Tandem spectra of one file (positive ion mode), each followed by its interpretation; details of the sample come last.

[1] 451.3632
strong (>30%): 89.0599 133.0861
medium (5-30%): 85.1014 [C6H13+] 177.1124
weak (<5%): 283.1759 [C12H27O7+] 97.1014 99.1169 117.0911 87.0443 111.1171
ID: [M+H]+ of C24H50O7; a weak lead is Hexaethylene glycol monododecyl ether, CCCCCCCCCCCCOCCOCCOCCOCCOCCOCCO or something close to it. Estimated probability 0.57. RT = 654 s.
Chance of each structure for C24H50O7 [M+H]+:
  Hexaethylene glycol monododecyl ether, CCCCCCCCCCCCOCCOCCOCCOCCOCCOCCO (0.57)
  none of these (0.43)

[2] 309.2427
strong (>30%): 277.2166 [C18H29O2+] 151.1120 [C10H15O+] 81.0701 [C6H9+] 93.0700 [C7H9+]
medium (5-30%): 95.0856 [C7H11+] 107.0856 [C8H11+] 109.1013 [C8H13+] 133.1014 [C10H13+] 121.1013 [C9H13+] 147.1170 [C11H15+]
ID: Probably FA 18:3;O methyl ester, C19H32O3, as [M+H]+. Estimated probability 0.75. RT = 660 s

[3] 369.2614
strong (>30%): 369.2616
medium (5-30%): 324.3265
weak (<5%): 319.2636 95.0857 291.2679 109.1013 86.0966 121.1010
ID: Composition C19H38NaO5+; not identified further. This ion alone may not settle the call. RT = 672 s

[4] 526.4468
strong (>30%): 76.0397 [C2H6NO2+] 298.2382 [C17H32NO3+]
medium (5-30%): 89.0599 121.1014 [C9H13+] 312.2540 [C18H34NO3+] 284.2228 [C16H30NO3+] 135.1170 [C10H15+] 133.0862 109.1014 [C8H13+] 83.0858 [C6H11+]
ID: Ion C31H60NO5+, likely [M+H]+ of C31H59NO5; structure open. Estimated probability 0.99. RT = 677 s.
Chance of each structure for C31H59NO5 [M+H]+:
  2-(8-tetradecanoyloxypentadecanoylamino)acetic acid, CCCCCCCCCCCCCC(=O)OC(CCCCCCC)CCCCCCC(=O)NCC(=O)O (0.07)
  CC(C)CCCCCCCCCCC(=O)OC(CCCCCCCCCC(C)C)CC(=O)NCC(=O)O (in silico) (0.03)
  none of these (0.90)

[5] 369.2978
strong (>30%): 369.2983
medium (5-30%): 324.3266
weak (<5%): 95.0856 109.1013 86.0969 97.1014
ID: Composition C20H42NaO4+; not identified further. This ion alone may not settle the call. RT = 683 s

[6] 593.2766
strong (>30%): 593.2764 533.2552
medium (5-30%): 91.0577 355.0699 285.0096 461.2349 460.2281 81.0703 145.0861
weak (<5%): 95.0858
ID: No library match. Formula: undetermined. Mass differences fit C2H4O2 to 533.2552, C5H8O4 to 461.2349. Fragments with one fitting formula: 145.0861 C7H13O3+, 95.0858 C7H11+, 81.0703 C6H9+. RT = 690 s

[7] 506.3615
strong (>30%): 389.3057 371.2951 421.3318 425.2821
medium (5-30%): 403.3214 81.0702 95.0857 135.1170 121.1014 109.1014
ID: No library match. Tentative formulas, best first: C26H53NO6P+ 0.80. The first would be C26H52NO6P as [M+H]+. If C26H53NO6P+: fragment formulas: 425.2821 C24H42O4P+, 403.3214 C26H43O3+, 389.3057 C25H41O3+, 371.2951 C25H39O2+, 135.1170 C10H15+, 121.1014 C9H13+, 109.1014 C8H13+, 95.0857 C7H11+, 81.0702 C6H9+. RT = 701 s

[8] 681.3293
strong (>30%): 649.3025 [C38H41N4O6+] 681.3260 [C39H45N4O7+ precursor]
medium (5-30%): 109.1013 [C8H13+] 473.2353 496.2718 [C32H36N2O3+•] 459.2188 [C30H27N4O+] 95.0856 [C7H11+] 529.2602 552.3338 589.2842
ID: Ion C39H45N4O7+, likely [M+H]+ of C39H44N4O7; structure open. Estimated probability 0.89. RT = 704 s

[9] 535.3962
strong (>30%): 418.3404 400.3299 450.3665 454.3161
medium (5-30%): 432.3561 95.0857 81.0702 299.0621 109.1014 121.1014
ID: Tentative composition C29H57ClNO5+. What was isolated is the M+1 isotope of that ion. RT = 728 s

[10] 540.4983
strong (>30%): 264.2691 [C18H34N+] 90.0551 [C3H8NO2+]
medium (5-30%): 312.2539 [C18H34NO3+] 252.2691 [C17H34N+] 330.2644 [C18H36NO4+] 282.2795 [C18H36NO+] 504.4771 [C33H62NO2+] 95.0857 [C7H11+] 81.0702 [C6H9+] 109.1014 [C8H13+]
ID: Composition C33H66NO4+; not identified further. A better scan would help confirm this. Estimated probability 0.94. RT = 730 s

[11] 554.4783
strong (>30%): 76.0396 [C2H6NO2+] 312.2540 [C18H34NO3+]
medium (5-30%): 81.0701 [C6H9+] 330.2643 [C18H36NO4+] 95.0856 [C7H11+] 83.0858 [C6H11+] 121.1014 [C9H13+] 97.1013 [C7H13+] 109.1015 [C8H13+] 89.0599
ID: [M+H]+ of C33H63NO5; a weak lead is CC(C)CCCCCCCCCCCC(=O)OC(CCCCCCCCCCC(C)C)CC(=O)NCC(=O)O or something close to it. Estimated probability 0.52. RT = 759 s.
Chance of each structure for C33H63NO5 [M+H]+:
  Topostin B-553, CCCCCCCCCCCCCC(CC(=O)NCC(=O)O)OC(=O)CCCCCCCCCCCC(C)C (0.10)
  CC(C)CCCCCCCCCCCC(=O)OC(CCCCCCCCCCC(C)C)CC(=O)NCC(=O)O (0.05)
  none of these (0.85)

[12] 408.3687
strong (>30%): 89.0599 195.1231 [C8H19O5+] 133.0861 391.3426 [C22H47O5+]
medium (5-30%): 85.1013 [C6H13+] 177.1122 107.0703 [C4H11O3+] 151.0967 [C6H15O4+] 97.1016 [C7H13+]
weak (<5%): 87.0442
ID: [M+NH4]+ of C22H46O5; a weak lead is 2-[2-[2-(2-tetradecoxyethoxy)ethoxy]ethoxy]ethanol, CCCCCCCCCCCCCCOCCOCCOCCOCCO or something close to it. Estimated probability 0.51. RT = 761 s.
Chance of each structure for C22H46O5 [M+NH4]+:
  2-[2-[2-(2-tetradecoxyethoxy)ethoxy]ethoxy]ethanol, CCCCCCCCCCCCCCOCCOCCOCCOCCO (0.40)
  none of these (0.60)

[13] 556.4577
strong (>30%): 90.0551 [C3H8NO2+] 298.2381 [C17H32NO3+]
medium (5-30%): 538.5201 312.2540 [C18H34NO3+] 316.2487 [C17H34NO4+] 76.0396 [C2H6NO2+] 121.1013 [C9H13+] 270.2794 [C17H36NO+] 95.0856 [C7H11+] 135.1169 [C10H15+]
ID: Ion C32H62NO6+, likely [M+H]+ of C32H61NO6; structure open. Class: Carboxylic acids and derivatives. Estimated probability 0.87. RT = 770 s

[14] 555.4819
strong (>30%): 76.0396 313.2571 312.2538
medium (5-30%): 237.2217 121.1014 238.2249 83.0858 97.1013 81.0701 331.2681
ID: [M+H]+ of C33H63NO5; a weak lead is CC(C)CCCCCCCCCCCC(=O)OC(CCCCCCCCCCC(C)C)CC(=O)NCC(=O)O or something close to it. Class: Carboxylic acids and derivatives. What was isolated is the M+1 isotope of that ion. Estimated probability 0.51. RT = 771 s

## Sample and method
Source given for the study: environmental samples
Instrument: Q Exactive
Study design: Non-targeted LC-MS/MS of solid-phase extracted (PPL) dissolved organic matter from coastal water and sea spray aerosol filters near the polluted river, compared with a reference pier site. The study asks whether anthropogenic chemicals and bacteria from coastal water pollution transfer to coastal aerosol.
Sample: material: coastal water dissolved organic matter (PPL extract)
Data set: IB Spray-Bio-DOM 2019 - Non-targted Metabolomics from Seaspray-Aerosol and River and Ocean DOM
